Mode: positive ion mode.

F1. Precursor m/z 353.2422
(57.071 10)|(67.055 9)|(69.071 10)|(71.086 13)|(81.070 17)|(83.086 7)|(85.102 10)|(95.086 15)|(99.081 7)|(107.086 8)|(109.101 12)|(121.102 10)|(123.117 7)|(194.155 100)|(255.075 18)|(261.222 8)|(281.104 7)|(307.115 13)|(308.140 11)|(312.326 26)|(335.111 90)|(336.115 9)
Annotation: Fragments with one fitting formula: 123.117 C9H15+, 121.102 C9H13+, 109.101 C8H13+, 107.086 C8H11+, 99.081 C6H11O+, 95.086 C7H11+, 85.102 C6H13+, 83.086 C6H11+, 81.070 C6H9+, 71.086 C5H11+, 69.071 C5H9+, 67.055 C5H7+. RT 12.8 min.

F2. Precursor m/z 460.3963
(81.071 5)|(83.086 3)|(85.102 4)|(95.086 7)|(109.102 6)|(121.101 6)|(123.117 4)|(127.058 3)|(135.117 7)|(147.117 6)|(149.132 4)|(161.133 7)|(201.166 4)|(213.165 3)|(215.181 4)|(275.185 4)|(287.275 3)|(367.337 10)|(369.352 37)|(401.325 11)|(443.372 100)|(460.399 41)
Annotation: Best ion formula, uncertain: C30H54NS+. RT 12.8 min.
Peaks:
460.399: C30H54NS+ precursor
443.372: C30H51S+ (loss of NH3)
401.325: C27H45S+ (loss of C3H9N)
369.352: C27H45+ (loss of C3H9NS)
367.337: C27H43+ (loss of C3H11NS)
161.133: C12H17+
149.132: C11H17+
147.117: C11H15+
135.117: C10H15+
123.117: C9H15+
121.101: C9H13+
109.102: C8H13+
95.086: C7H11+
81.071: C6H9+

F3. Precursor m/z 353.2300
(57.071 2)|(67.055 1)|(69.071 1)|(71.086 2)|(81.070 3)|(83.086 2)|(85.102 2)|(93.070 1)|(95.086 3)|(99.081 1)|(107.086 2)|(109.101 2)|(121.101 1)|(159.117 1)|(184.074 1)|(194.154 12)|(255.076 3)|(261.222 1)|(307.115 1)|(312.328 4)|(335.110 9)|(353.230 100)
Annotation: Fragments with one fitting formula: 121.101 C9H13+, 109.101 C8H13+, 107.086 C8H11+, 99.081 C6H11O+, 95.086 C7H11+, 93.070 C7H9+, 85.102 C6H13+, 83.086 C6H11+, 81.070 C6H9+, 71.086 C5H11+, 69.071 C5H9+, 67.055 C5H7+, 57.071 C4H9+. RT 12.8 min.

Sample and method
Source given for the study: cereal vinegar sediment (food)
Acquired on: Q Exactive HF-X
Study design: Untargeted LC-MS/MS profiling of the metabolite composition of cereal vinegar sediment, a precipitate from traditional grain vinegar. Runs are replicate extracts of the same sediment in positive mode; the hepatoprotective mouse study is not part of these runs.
Material: cereal vinegar sediment
Extract: 80% methanol
Method: positive mode, HSS T3, Q Exactive HF-X
Data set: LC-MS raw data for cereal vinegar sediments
Tags: cereal vinegar sediment, LC-MS
MassIVE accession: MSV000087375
